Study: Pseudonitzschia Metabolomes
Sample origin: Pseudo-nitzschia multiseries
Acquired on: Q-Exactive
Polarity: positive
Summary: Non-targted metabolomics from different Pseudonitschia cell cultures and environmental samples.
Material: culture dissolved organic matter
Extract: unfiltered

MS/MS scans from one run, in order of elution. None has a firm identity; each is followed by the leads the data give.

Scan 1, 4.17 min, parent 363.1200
185.0711 3
217.0615 3
241.0983 3
255.1131 6 C15H15N2O2+
265.0970 3
268.0844 7
271.0713 4 C14H11N2O4+ (loss of C3H8O3)
281.0921 3
283.1075 16 C16H15N2O3+ (loss of CH4O4)
285.0869 16 C15H13N2O4+ (loss of C2H6O3)
299.1019 11 C16H15N2O4+ (loss of CH2O2 + H2O)
309.0869 4 C17H13N2O4+ (loss of 3 H2O)
327.0977 100 C17H15N2O5+ (loss of 2 H2O)
345.1085 64 C17H17N2O6+ (loss of H2O)
Result: Ion C17H19N2O7+, likely [M+H]+ of C17H18N2O7; structure open.

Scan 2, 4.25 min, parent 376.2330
97.0647 31 C6H9O+
107.0852 19 C8H11+
109.0650 28 C7H9O+
115.0753 33 C6H11O2+
123.0808 37 C8H11O+
169.0864 100 C9H13O3+
193.0852 22
235.0960 27
240.1078 21 C8H18NO7+
263.0915 21
323.1115 33
334.1621 21
336.9667 20
341.1663 22
Result: Tentative composition C18H34NO7+. A better scan would help confirm this.

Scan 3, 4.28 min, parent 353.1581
163.0756 7 C10H11O2+
209.0788 22
243.1024 8 C15H15O3+
247.1324 8 C15H19O3+
265.1411 29
271.1330 7 C17H19O3+ (loss of CH6O4)
289.1079 10 C16H17O5+ (loss of C2H8O2)
289.1434 7 C17H21O4+ (loss of CH2O2 + H2O)
307.1177 7 C16H19O6+ (loss of C2H6O)
317.1021 7
317.1401 6 C18H21O5+ (loss of 2 H2O)
335.1130 8
335.1519 13
353.1583 100 precursor
Result: Ion C18H25O7+, likely [M+H]+ of C18H24O7; structure open. A better scan would help confirm this.

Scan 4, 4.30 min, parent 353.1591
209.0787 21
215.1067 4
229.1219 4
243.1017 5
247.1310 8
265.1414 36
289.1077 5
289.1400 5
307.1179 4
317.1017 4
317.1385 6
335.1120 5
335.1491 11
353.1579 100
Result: Ion formula C18H25O7+; adduct and structure open. A better scan would help confirm this.

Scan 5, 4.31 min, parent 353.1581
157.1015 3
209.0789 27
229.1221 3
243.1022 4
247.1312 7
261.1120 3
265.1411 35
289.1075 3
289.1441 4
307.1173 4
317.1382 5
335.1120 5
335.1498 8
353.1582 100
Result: Tentative composition C18H25O7+. A better scan would help confirm this.

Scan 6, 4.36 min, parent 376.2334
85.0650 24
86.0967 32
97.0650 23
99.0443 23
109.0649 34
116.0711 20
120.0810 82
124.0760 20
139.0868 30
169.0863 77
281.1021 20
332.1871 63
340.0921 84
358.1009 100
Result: Tentative composition C18H34NO7+. A better scan would help confirm this.

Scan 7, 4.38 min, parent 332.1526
85.0649 79 C5H9O+
105.0700 64 C8H9+
107.0857 37 C8H11+
119.0855 21 C9H11+
121.1013 53 C9H13+
122.0271 93 C3H8NO2S+
131.0858 100 C10H11+
133.1014 62 C10H13+
147.1171 41 C11H15+
175.1121 73 C12H15O+
191.1062 21 C12H15O2+
193.1228 43 C12H17O2+
251.1291 31 C14H19O4+ (loss of CH7NOS)
297.1330 44
Result: Ion C15H26NO5S+, likely [M+H]+ of C15H25NO5S; structure open.

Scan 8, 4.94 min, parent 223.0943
107.0857 12 C8H11+
121.1012 12 C9H13+
123.0807 11 C8H11O+
135.0806 13 C9H11O+ (loss of CH5NaO3)
145.1013 8
149.0960 12 C10H13O+ (loss of H3NaO3)
159.1170 12
163.0755 10 C10H11O2+ (loss of H5NaO2)
163.1120 30
167.0708 10 C9H11O3+ (loss of CH5NaO)
177.0912 23
177.1266 10
205.1215 15
223.0947 100 precursor
Result: Tentative composition C10H16NaO4+.

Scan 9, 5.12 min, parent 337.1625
145.1009 2 C11H13+
193.0838 34 C9H14NaO3+
209.0791 4 C9H14NaO4+
231.1364 6 C13H20NaO2+
249.1464 41 C13H22NaO3+ (loss of C3H4O3)
273.1130 2
273.1485 4
275.1620 2 C15H24NaO3+ (loss of CH2O3)
291.1239 2
291.1577 4 C15H24NaO4+ (loss of CH2O2)
301.1423 4
319.1182 3
319.1526 11 C16H24NaO5+ (loss of H2O)
337.1624 100 precursor
Result: Tentative composition C16H26NaO6+. A better scan would help confirm this.

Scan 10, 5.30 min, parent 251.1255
111.0053 5 C3H4NaO3+
119.0857 2 C9H11+
121.0647 2 C8H9O+
145.1013 2 C11H13+
159.1171 2 C12H15+ (loss of H5NaO4)
163.1097 33 C9H16NaO+ (loss of C3H4O3)
173.0961 2 C12H13O+ (loss of H7NaO3)
175.0758 2
187.1114 2
189.1254 7 C11H18NaO+ (loss of CH2O3)
191.1063 3 C12H15O2+ (loss of H5NaO2)
205.1205 14 C11H18NaO2+ (loss of CH2O2)
233.1158 15 C12H18NaO3+ (loss of H2O)
251.1256 100 precursor
Result: Ion C12H20NaO4+, likely [M+Na]+ of C12H20O4; structure open.

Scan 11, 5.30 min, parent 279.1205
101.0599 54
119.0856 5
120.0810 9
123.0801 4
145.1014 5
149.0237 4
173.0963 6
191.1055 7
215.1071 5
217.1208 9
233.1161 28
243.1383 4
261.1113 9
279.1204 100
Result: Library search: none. Candidate ion formulas, none certain: C13H20NaO5+ (65% of fragment height). Precursor loses H2O to 261.1113, CH2O2 to 233.1161. Small ions: 120.0810 C8H10N+, 119.0856 C9H11+, 101.0599 C5H9O2+.

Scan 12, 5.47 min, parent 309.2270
99.0806 6 C6H11O+
109.0650 4 C7H9O+
115.0757 6 C6H11O2+
117.0912 100 C6H13O2+
119.0857 4 C9H11+
123.0805 5 C8H11O+
175.1331 17 C9H19O3+
203.1068 5
217.1227 4
245.1181 6
249.1111 5
263.1279 5
291.1232 9
309.2234 7
Result: [M+H]+ of C15H32O6; a weak lead is PPG (5), CC(O)COC(C)COC(C)COC(C)COC(C)CO or something close to it.

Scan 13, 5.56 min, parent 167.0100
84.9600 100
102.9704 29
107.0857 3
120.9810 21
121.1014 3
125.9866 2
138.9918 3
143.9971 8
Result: Reads as calcium adduct ion (CaC3H8N2O2Na+).

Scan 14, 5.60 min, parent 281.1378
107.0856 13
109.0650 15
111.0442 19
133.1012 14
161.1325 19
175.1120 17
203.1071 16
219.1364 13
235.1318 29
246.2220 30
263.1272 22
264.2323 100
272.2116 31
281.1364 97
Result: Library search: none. No formula scored well. Precursor loses H2O to 263.1272, CH2O2 to 235.1318. Small ions: 161.1325 C12H17+, 133.1012 C10H13+, 111.0442 C6H7O2+, 109.0650 C7H9O+, 107.0856 C8H11+.

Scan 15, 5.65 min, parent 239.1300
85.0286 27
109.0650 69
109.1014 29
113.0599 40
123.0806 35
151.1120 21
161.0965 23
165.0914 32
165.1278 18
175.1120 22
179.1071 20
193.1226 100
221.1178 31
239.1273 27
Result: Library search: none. No formula scored well. Small ions: 165.1278 C11H17O+, 151.1120 C10H15O+, 109.1014 C8H13+.

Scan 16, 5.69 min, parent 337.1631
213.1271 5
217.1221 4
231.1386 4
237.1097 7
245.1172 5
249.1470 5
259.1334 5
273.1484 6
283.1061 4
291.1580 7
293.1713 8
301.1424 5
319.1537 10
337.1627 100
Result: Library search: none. No formula scored well. Precursor loses H2O to 319.1537, 2 H2O to 301.1424, CH2O2 to 291.1580, CH2O2 + H2O to 273.1484.

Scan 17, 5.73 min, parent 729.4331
81.0702 5 C6H9+
93.0700 5 C7H9+
105.0700 5 C8H9+
107.0859 19 C8H11+
109.1014 4 C8H13+
110.0966 14 C7H12N+
135.0807 45 C9H11O+
157.1012 5 C12H13+
197.1329 4
657.3914 4 C40H53N2O6+ (loss of H8O4)
675.4033 23 C40H55N2O7+ (loss of 3 H2O)
693.4129 35 C40H57N2O8+ (loss of 2 H2O)
711.4216 100 C40H59N2O9+ (loss of H2O)
729.4370 66 precursor
Result: Ion C40H61N2O10+, likely [M+H]+ of C40H60N2O10; structure open.

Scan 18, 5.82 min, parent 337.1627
111.0057 6 C3H4NaO3+
123.0801 4 C8H11O+
217.1231 4 C14H17O2+
231.1370 6
245.1535 4 C16H21O2+ (loss of H5NaO4)
249.1467 25 C13H22NaO3+ (loss of C3H4O3)
255.1390 4
273.1483 9
275.1622 4 C15H24NaO3+ (loss of CH2O3)
291.1565 8 C15H24NaO4+ (loss of CH2O2)
301.1430 5
319.1165 4
319.1532 12 C16H24NaO5+ (loss of H2O)
337.1625 100 precursor
Result: Ion C16H26NaO6+, likely [M+Na]+ of C16H26O6; structure open. A better scan would help confirm this.

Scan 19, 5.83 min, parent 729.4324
81.0700 6 C6H9+
93.0702 7 C7H9+
95.0493 6 C6H7O+
107.0858 25 C8H11+
109.0651 6 C7H9O+
110.0966 10 C7H12N+
135.0804 44 C9H11O+
163.0733 7
197.1331 6 C15H17+
199.1469 6
675.3997 26 C40H55N2O7+ (loss of 3 H2O)
693.4114 63 C40H57N2O8+ (loss of 2 H2O)
711.4236 100 C40H59N2O9+ (loss of H2O)
729.4362 86 precursor
Result: Ion C40H61N2O10+, likely [M+H]+ of C40H60N2O10; structure open. A better scan would help confirm this.

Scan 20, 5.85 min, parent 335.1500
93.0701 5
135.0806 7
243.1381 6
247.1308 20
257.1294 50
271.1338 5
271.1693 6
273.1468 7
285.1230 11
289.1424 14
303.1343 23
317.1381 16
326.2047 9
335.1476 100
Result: Reads as metal adduct ion.

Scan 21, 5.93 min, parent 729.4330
105.0704 4
107.0856 10 C8H11+
110.0963 5 C7H12N+
135.0806 35 C9H11O+
138.1279 4 C9H16N+
176.9341 2
352.2242 2
441.9511 2
551.3442 3
656.6237 2
675.3974 10 C37H57NO10+•
693.4100 23 C40H57N2O8+ (loss of 2 H2O)
711.4218 100 C40H59N2O9+ (loss of H2O)
729.4300 19 precursor
Result: Ion C40H61N2O10+, likely [M+H]+ of C40H60N2O10; structure open. A better scan would help confirm this.

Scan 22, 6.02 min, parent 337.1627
89.0599 9 C4H9O2+
107.0858 4 C8H11+
123.0804 4 C8H11O+
125.0960 4 C8H13O+
169.1223 12 C10H17O2+
189.0909 4
231.1379 4 C15H19O2+
245.1528 5
249.1465 19 C13H22NaO3+ (loss of C3H4O3)
273.1486 7
291.1583 9 C15H24NaO4+ (loss of CH2O2)
301.1428 7
319.1529 15 C16H24NaO5+ (loss of H2O)
337.1621 100 precursor
Result: Ion C16H26NaO6+, likely [M+Na]+ of C16H26O6; structure open.

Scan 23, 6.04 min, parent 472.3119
87.0441 13 C4H7O2+
89.0598 55 C4H9O2+
99.0442 9 C5H7O2+
103.0390 10 C4H7O3+
103.0755 4
115.0756 6 C6H11O2+
117.0548 18 C5H9O3+
127.0759 12 C7H11O2+
131.0705 3
133.0860 49 C6H13O3+
155.1068 100 C9H15O2+
177.1124 14 C8H17O4+
393.2500 11 C19H37O8+ (loss of C2H9NO2)
437.2739 7 C21H41O9+ (loss of H2O + NH3)
Result: Ion C21H46NO10+, likely [M+NH4]+ of C21H42O10; structure open.

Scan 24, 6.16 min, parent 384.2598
89.0599 18 C4H9O2+
99.0439 5 C5H7O2+
101.0595 3
117.0911 34 C6H13O2+
131.0702 6 C6H11O3+
133.0861 11 C6H13O3+
155.1069 100 C9H15O2+
175.1330 10 C9H19O3+
177.1123 9 C8H17O4+
233.1748 7 C12H25O4+
306.1674 5
320.1835 75
367.2685 6
369.1575 5
Result: Ion C17H38NO8+, likely [M+NH4]+ of C17H34O8; structure open. A better scan would help confirm this.

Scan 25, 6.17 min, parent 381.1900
89.0599 15 C4H9O2+
99.0443 6 C5H7O2+
109.0649 9 C7H9O+
123.0806 10 C8H11O+
151.0760 21 C9H11O2+
169.1227 21 C10H17O2+
229.1231 6 C15H17O2+
317.1412 6
317.1721 7
345.1320 8
345.1709 21 C20H25O5+ (loss of 2 H2O)
363.1404 7
363.1826 19
381.1904 100 precursor
Result: Tentative composition C20H29O7+.

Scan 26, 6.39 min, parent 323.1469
107.0855 8 C8H11+
109.0648 7 C7H9O+
123.0806 9 C8H11O+
149.0964 8 C10H13O+
179.0690 7 C8H12NaO3+
217.1227 7 C14H17O2+
231.1385 9 C15H19O2+ (loss of H5NaO4)
259.1330 9
263.1261 60 C13H20NaO4+ (loss of C2H4O2)
277.1422 9 C14H22NaO4+ (loss of CH2O2)
287.1646 9
305.1367 13 C15H22NaO5+ (loss of H2O)
305.1750 15
323.1463 100 precursor
Result: Tentative composition C15H24NaO6+. A better scan would help confirm this.

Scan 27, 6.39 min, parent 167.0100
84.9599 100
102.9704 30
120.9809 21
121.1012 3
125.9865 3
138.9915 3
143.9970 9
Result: Reads as calcium adduct ion (CaC3H8N2O2Na+).

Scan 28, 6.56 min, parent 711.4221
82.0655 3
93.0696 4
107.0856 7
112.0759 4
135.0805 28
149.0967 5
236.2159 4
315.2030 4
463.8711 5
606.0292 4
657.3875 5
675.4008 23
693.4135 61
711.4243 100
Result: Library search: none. Candidate ion formulas, none certain: C40H59N2O9+ (79% of fragment height). Top candidate: [M+H]+ of C40H58N2O9. Under C40H59N2O9+: fragments: 693.4135 C40H57N2O8+, 675.4008 C40H55N2O7+, 149.0967 C10H13O+, 135.0805 C9H11O+, 112.0759 C6H10NO+, 107.0856 C8H11+, 93.0696 C7H9+, 82.0655 C5H8N+. Precursor loses H2O to 693.4135, 2 H2O to 675.4008.

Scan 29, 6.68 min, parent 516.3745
75.0443 6 C3H7O2+
87.0442 6 C4H7O2+
89.0598 100 C4H9O2+
101.0599 16 C5H9O2+
103.0755 61 C5H11O2+
115.0755 6 C6H11O2+
117.0913 26 C6H13O2+
133.0860 55 C6H13O3+
147.1016 46 C7H15O3+
161.1178 18 C8H17O3+
175.1324 5 C9H19O3+
191.1283 21 C9H19O4+
249.1714 6
447.3445 5
Result: Ion C24H54NO10+, likely [M+NH4]+ of C24H50O10; structure open. Likely class: Organooxygen compounds.
